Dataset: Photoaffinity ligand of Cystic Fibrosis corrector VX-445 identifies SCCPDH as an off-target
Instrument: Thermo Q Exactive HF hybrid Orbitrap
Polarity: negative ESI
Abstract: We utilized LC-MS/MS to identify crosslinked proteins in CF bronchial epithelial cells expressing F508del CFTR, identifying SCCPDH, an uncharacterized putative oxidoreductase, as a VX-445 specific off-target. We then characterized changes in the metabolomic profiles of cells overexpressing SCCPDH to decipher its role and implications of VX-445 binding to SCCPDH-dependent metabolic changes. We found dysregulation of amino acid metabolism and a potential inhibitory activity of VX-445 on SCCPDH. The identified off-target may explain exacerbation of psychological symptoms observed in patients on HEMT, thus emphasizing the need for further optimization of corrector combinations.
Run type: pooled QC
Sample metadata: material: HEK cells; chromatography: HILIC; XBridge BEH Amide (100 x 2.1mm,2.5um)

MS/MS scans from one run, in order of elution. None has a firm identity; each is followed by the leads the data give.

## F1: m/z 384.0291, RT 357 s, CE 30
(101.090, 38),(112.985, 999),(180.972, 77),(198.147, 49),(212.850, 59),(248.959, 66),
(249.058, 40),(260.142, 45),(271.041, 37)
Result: Likely inorganic or metal-containing ion. Estimated probability 0.65.

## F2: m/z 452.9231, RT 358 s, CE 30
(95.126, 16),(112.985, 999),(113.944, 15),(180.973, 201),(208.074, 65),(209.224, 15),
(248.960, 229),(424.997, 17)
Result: Likely inorganic or metal-containing ion. Estimated probability 0.80.

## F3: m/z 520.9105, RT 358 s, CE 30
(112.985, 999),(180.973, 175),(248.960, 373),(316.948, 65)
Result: Likely inorganic or metal-containing ion. Estimated probability 0.80.

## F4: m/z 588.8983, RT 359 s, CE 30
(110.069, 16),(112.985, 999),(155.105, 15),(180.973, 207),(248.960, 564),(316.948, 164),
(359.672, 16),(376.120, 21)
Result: Likely inorganic or metal-containing ion. Estimated probability 0.80.

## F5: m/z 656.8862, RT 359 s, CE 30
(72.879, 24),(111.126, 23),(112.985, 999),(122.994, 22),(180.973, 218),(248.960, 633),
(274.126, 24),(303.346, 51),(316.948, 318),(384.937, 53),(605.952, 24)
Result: Likely inorganic or metal-containing ion. Estimated probability 0.80.

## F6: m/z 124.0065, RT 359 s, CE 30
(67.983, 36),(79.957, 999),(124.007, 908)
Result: Likely Taurine, NCCS(=O)(=O)O (C2H7NO3S, [M-H]-). This scan alone may not settle the call. Estimated probability 0.86. The spectrum may be mixed.
Possible structures for C2H7NO3S [M-H]- (probability): 0.86 Taurine, NCCS(=O)(=O)O; 0.14 other

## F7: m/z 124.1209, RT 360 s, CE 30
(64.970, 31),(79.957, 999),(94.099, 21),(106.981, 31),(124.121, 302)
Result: Likely inorganic or metal-containing ion. Estimated probability 0.80. The spectrum may be mixed.

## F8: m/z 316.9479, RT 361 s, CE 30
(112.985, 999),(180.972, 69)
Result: Reads as salt cluster ion (C5HO6F6Na2-). Estimated probability 0.95.

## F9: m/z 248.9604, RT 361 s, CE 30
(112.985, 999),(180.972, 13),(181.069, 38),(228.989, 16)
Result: Reads as salt cluster ion (C4O4F6Na-). Estimated probability 0.97.

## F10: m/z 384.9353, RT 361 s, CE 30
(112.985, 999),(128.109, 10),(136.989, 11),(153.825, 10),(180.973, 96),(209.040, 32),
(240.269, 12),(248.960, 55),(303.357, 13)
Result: Reads as salt cluster ion (C6O6F9Na2-). Estimated probability 0.96.

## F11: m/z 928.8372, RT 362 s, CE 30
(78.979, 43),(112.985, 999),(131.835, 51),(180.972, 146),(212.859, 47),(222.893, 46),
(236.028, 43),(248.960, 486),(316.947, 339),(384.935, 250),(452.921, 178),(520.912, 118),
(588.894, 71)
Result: Reads as salt cluster ion (C14H10O24F6Na11-). Estimated probability 0.85.

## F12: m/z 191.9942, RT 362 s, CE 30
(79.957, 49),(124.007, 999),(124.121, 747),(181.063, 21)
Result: [M-H+HCOONa]- of C2H7NO3S; best candidate, uncertain: Taurine, NCCS(=O)(=O)O. Another ion of the same compound would help confirm this. Estimated probability 0.53. The spectrum may be mixed.
Peak formulas, by exact mass: m/z 124.007 C2H6NO3S- loss of CHNaO2

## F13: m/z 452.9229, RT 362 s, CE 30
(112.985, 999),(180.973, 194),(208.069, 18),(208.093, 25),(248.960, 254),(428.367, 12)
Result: Likely inorganic or metal-containing ion. Estimated probability 0.80.

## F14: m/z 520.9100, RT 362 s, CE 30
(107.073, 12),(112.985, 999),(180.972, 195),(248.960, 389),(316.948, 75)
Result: Likely inorganic or metal-containing ion. Estimated probability 0.80.

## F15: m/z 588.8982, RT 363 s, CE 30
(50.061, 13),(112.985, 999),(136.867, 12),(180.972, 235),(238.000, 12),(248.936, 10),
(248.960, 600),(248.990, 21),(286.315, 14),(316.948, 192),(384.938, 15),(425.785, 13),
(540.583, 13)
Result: Likely inorganic or metal-containing ion. Estimated probability 0.80.

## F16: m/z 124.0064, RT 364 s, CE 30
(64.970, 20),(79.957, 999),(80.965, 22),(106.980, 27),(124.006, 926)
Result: Likely inorganic or metal-containing ion. Estimated probability 0.80.

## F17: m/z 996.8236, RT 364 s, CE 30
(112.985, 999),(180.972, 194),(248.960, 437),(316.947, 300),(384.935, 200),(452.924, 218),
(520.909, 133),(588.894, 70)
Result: Reads as salt cluster ion (C15H11O26F6Na12-). Estimated probability 0.84.

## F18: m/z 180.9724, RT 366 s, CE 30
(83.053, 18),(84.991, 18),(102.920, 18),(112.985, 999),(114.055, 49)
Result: Likely inorganic or metal-containing ion. Estimated probability 0.65.

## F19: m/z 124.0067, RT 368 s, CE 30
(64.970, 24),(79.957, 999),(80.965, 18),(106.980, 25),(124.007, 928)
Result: Likely inorganic or metal-containing ion. Estimated probability 0.80.

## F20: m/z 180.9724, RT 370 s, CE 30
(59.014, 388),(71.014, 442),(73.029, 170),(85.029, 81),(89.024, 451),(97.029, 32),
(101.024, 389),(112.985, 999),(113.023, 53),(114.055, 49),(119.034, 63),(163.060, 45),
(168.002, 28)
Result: No confident formula. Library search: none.

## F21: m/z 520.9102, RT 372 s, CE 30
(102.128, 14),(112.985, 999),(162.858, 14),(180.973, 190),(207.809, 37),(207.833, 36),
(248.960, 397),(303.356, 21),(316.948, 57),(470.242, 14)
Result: Likely inorganic or metal-containing ion. Estimated probability 0.80.

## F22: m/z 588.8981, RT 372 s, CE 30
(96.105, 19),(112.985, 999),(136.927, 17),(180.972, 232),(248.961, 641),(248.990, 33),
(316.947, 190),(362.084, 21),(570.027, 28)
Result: Likely inorganic or metal-containing ion. Estimated probability 0.80.
